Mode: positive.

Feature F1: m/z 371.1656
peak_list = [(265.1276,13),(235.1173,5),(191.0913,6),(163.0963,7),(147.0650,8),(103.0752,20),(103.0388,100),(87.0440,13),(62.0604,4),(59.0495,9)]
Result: Fragments with one fitting formula: 103.0752 C5H11O2+, 103.0388 C4H7O3+, 87.0440 C4H7O2+, 59.0495 C3H7O+. Candidate ion formulas, none certain: C13H27N2O10+ 0.48. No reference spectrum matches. tR 103 s.

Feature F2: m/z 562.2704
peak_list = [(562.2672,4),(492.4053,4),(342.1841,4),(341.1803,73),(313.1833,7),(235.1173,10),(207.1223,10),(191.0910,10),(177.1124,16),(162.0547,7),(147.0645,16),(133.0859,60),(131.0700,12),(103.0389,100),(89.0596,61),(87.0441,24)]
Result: Candidate ion formulas, none certain: C22H44NO15+ 0.76. Top candidate: [M+NH4]+ of C22H40O15. Under C22H44NO15+: assigned ions: 341.1803 C14H29O9+, 235.1173 C10H19O6+, 207.1223 C9H19O5+, 191.0910 C8H15O5+, 177.1124 C8H17O4+, 162.0547 C9H8NO2+, 147.0645 C6H11O4+, 133.0859 C6H13O3+, 131.0700 C6H11O3+, 103.0389 C4H7O3+, 89.0596 C4H9O2+, 87.0441 C4H7O2+. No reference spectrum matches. tR 121 s.

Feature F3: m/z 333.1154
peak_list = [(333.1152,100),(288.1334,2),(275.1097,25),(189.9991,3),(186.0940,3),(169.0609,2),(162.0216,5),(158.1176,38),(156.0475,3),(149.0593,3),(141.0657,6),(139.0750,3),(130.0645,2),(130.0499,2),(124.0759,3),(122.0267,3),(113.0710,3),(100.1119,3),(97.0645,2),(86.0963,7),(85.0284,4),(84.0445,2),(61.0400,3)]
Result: Fragments with one fitting formula: 158.1176 C8H16NO2+, 141.0657 C6H9N2O2+, 124.0759 C7H10NO+, 113.0710 C5H9N2O+, 100.1119 C6H14N+, 86.0963 C5H12N+, 85.0284 C4H5O2+. Commonly read as 86.0963 (leucine or isoleucine immonium), though other structures fit. Formula: undetermined. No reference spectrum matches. tR 119 s.

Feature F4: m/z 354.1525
peak_list = [(354.1512,37,"C17H24NO7+ precursor"),(336.1482,6),(335.1595,6),(219.1127,6),(201.1018,11),(189.0869,9),(178.0494,5,"C9H8NO3+"),(175.0785,15),(166.0862,13,"C9H12NO2+"),(161.0920,13),(152.0422,4),(151.0389,100,"C8H7O3+"),(144.1019,5,"C7H14NO2+"),(143.0814,10),(120.0807,12,"C8H10N+"),(116.0705,15,"C5H10NO2+"),(115.0753,5,"C6H11O2+"),(85.0284,7,"C4H5O2+"),(69.0701,4,"C5H9+"),(60.0811,10,"C3H10N+")]
Result: Tentative composition C17H24NO7+. This scan alone may not settle the call. tR 119 s.
Chance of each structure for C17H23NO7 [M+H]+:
COc1cc(C(=O)CC(=O)OC(CC(=O)[O-])C[N+](C)(C)C)ccc1O (in silico): 0.12
not listed: 0.88

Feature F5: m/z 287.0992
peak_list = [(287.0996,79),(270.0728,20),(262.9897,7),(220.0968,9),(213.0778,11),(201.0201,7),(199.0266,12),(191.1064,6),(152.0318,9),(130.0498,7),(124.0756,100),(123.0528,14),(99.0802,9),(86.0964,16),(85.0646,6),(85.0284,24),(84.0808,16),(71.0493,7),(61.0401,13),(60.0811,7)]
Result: Mass differences fit NH3 to 270.0728. Fragments with one fitting formula: 130.0498 C5H8NO3+, 124.0756 C7H10NO+, 99.0802 C6H11O+, 86.0964 C5H12N+, 85.0646 C5H9O+, 85.0284 C4H5O2+, 84.0808 C5H10N+, 71.0493 C4H7O+, 60.0811 C3H10N+. Commonly read as 86.0964 (leucine or isoleucine immonium), 85.0284 (the acylcarnitine marker), 84.0808 (lysine or pipecolate immonium), though other structures fit. Candidate ion formulas, none certain: C10H15N4O6+ 0.30; C13H16N2NaO4+ 0.08. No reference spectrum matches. tR 122 s.

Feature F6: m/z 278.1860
peak_list = [(278.1855,13,"C15H24N3O2+ precursor"),(170.1368,5),(169.1335,100,"C9H17N2O+"),(114.0661,8,"C4H8N3O+"),(100.0756,83,"C5H10NO+"),(84.0808,10,"C5H10N+")]
Result: C15H24N3O2+; most likely C15H23N3O2 as [M+H]+. No structure assigned. tR 105 s.

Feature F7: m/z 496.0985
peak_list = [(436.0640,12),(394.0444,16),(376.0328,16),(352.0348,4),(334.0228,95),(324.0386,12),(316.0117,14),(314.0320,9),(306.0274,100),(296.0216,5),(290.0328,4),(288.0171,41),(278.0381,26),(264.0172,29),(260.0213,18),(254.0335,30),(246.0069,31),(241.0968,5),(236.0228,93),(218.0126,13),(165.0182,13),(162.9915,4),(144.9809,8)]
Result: Formula: undetermined. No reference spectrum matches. tR 122 s.

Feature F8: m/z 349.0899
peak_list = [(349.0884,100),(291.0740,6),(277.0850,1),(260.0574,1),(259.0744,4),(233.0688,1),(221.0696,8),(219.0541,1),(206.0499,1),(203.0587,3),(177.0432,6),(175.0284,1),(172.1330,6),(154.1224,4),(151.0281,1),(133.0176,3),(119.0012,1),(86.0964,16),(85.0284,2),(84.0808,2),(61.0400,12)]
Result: Fragments with one fitting formula: 172.1330 C9H18NO2+, 86.0964 C5H12N+, 85.0284 C4H5O2+, 84.0808 C5H10N+. Commonly read as 86.0964 (leucine or isoleucine immonium), though other structures fit. Formula: undetermined. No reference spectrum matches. tR 104 s.

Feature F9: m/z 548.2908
peak_list = [(328.2033,5),(327.2008,85,"C14H31O8+"),(283.1743,4,"C12H27O7+"),(239.1491,6),(184.0367,19,"C8H8O5+•"),(177.1122,23,"C8H17O4+"),(133.0858,88,"C6H13O3+"),(103.0388,5,"C4H7O3+"),(89.0596,100,"C4H9O2+"),(87.0440,5,"C4H7O2+")]
Result: Tentative composition C23H42N5O10+. The call may need more than this one scan. tR 123 s.

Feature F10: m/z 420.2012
peak_list = [(420.2012,100,"C22H30NO7+ precursor"),(245.1726,7),(244.1693,89,"C16H22NO+"),(201.1272,25,"C14H17O+"),(199.1116,16,"C14H15O+"),(145.0647,4,"C10H9O+"),(133.0647,5,"C9H9O+")]
Result: [M+H]+ of C22H29NO7; a weak lead is O=C(O)C1OC(Oc2ccc3c(c2)C24CCCCC2C(C3)NCC4)C(O)C(O)C1O or something close to it. Class: Morphinans. tR 109 s.
Chance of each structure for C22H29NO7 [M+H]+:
O=C(O)C1OC(Oc2ccc3c(c2)C24CCCCC2C(C3)NCC4)C(O)C(O)C1O: 0.67
O=C(O)C1OC(Oc2ccc3c(c2)C24CCNC(CC2)CC4CC3)C(O)C(O)C1O: 0.04
not listed: 0.29

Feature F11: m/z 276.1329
peak_list = [(276.1335,8,"C14H18N3O3+ precursor"),(231.1129,5,"C13H15N2O2+ (CH3NO lost)"),(230.1287,4,"C13H16N3O+ (CH2O2 lost)"),(205.0972,44,"C11H13N2O2+ (C3H5NO lost)"),(199.0963,5),(189.0740,5),(188.0705,100,"C11H10NO2+ (C3H8N2O lost)"),(172.0967,6,"C8H14NO3+"),(170.0626,4),(146.0600,14,"C9H8NO+"),(132.0808,5,"C9H10N+"),(130.0862,5,"C6H12NO2+"),(120.0805,7,"C8H10N+"),(99.0550,7,"C4H7N2O+"),(85.0283,4,"C4H5O2+"),(84.0807,7,"C5H10N+"),(61.0401,8)]
Result: [M+H]+ of C14H17N3O3; a weak lead is Alanyl-tryptophan, CC(N)C(=O)NC(Cc1c[nH]c2ccccc12)C(=O)O or something close to it. Class: Carboxylic acids and derivatives. tR 113 s.
Chance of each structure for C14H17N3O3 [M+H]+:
Alanyl-tryptophan, CC(N)C(=O)NC(Cc1c[nH]c2ccccc12)C(=O)O: 0.66
CC(N)C(=O)NC(Cc1cc2ccccc2[nH]1)C(=O)O: 0.04
not listed: 0.30

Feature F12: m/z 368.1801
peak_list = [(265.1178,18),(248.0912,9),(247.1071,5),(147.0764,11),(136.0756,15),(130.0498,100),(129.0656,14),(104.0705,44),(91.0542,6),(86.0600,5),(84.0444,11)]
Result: Fragments with one fitting formula: 147.0764 C5H11N2O3+, 136.0756 C8H10NO+, 130.0498 C5H8NO3+, 129.0656 C5H9N2O2+, 104.0705 C4H10NO2+, 91.0542 C7H7+, 84.0444 C4H6NO+. Formula: undetermined. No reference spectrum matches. tR 99 s.

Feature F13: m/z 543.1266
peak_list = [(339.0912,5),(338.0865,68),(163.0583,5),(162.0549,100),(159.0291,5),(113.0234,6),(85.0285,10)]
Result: Fragments with one fitting formula: 113.0234 C5H5O3+, 85.0285 C4H5O2+. Formula: undetermined. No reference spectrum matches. tR 123 s.

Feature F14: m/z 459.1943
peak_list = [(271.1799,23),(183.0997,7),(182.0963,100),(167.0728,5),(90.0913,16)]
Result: Fragments with one fitting formula: 90.0913 C4H12NO+. Candidate ion formulas, none certain: C18H32N2NaO10+ 0.09. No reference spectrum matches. tR 120 s.

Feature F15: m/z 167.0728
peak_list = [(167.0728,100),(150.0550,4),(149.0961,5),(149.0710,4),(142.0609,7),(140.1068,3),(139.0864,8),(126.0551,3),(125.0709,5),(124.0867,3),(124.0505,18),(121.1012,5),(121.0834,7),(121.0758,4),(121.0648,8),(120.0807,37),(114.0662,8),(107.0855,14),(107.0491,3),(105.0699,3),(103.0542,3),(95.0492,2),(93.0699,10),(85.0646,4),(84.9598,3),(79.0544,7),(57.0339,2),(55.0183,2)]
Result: Formula: undetermined. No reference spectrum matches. tR 104 s.

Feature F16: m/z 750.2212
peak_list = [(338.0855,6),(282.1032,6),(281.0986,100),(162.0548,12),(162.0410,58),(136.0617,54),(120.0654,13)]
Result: Fragments with one fitting formula: 162.0410 C6H4N5O+, 136.0617 C5H6N5+, 120.0654 C4H10NO3+. Commonly read as 136.0617 (protonated adenine), though other structures fit. Formula: undetermined. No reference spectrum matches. tR 119 s.

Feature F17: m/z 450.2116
peak_list = [(450.2117,100,"C23H32NO8+ precursor"),(338.0859,10,"C15H16NO8+"),(275.1822,6),(274.9876,4),(274.1795,79,"C17H24NO2+"),(257.1769,6),(201.1270,23,"C14H17O+"),(199.1110,11,"C14H15O+"),(182.0962,8,"C13H12N+"),(162.0548,26,"C9H8NO2+"),(114.0661,38),(85.0284,7,"C4H5O2+")]
Result: C23H32NO8+; most likely C23H31NO8 as [M+H]+. No structure assigned. tR 125 s.
Chance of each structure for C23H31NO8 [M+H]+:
C[N+]1([O-])CCC23CCCCC2C1Cc1ccc(OC2OC(C(=O)O)C(O)C(O)C2O)cc13 (in silico): 0.11
CN1CCC23CCCCC2C1C(O)c1ccc(OC2OC(C(=O)O)C(O)C(O)C2O)cc13: 0.11
not listed: 0.78

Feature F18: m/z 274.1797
peak_list = [(274.1798,100,"C17H24NO2+ precursor"),(256.1170,4),(215.1071,1,"C14H15O2+ (C3H9N lost)"),(214.1434,12),(210.1131,2),(199.1113,7,"C14H15O+ (C3H9NO lost)"),(183.0471,6),(163.0747,2,"C10H11O2+"),(151.0751,1,"C9H11O2+"),(149.0597,3,"C9H9O2+"),(135.1166,10,"C10H15+"),(135.0805,4,"C9H11O+"),(133.1010,2,"C10H13+"),(130.0498,2),(129.0369,6),(121.0645,2,"C8H9O+"),(117.0695,1,"C9H9+"),(112.0757,3,"C6H10NO+"),(107.0855,5,"C8H11+"),(105.0698,2,"C8H9+"),(101.0420,5),(97.0646,1,"C6H9O+"),(95.0854,3,"C7H11+"),(93.0700,7,"C7H9+"),(91.0542,1,"C7H7+"),(86.0964,3,"C5H12N+"),(81.0699,1,"C6H9+"),(61.0401,8)]
Result: Tentative composition C17H24NO2+. tR 114 s.

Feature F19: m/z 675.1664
peak_list = [(338.0862,36,"C15H16NO8+"),(163.0582,4),(162.0548,100,"C9H8NO2+"),(131.0337,6,"C5H7O4+"),(113.0231,6,"C5H5O3+"),(85.0284,10,"C4H5O2+")]
Result: Tentative composition C30H31N2O16+. tR 120 s.

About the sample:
Sample origin: Homo sapiens
Acquired on: Q Exactive
Method: C18 RP-UHPLC, positive mode, Q Exactive
Clinical group: no diabetes, overweight
Material: urine
Dataset: IIN - Seed Urine Data
Tags: Urine, Diabetes, Human
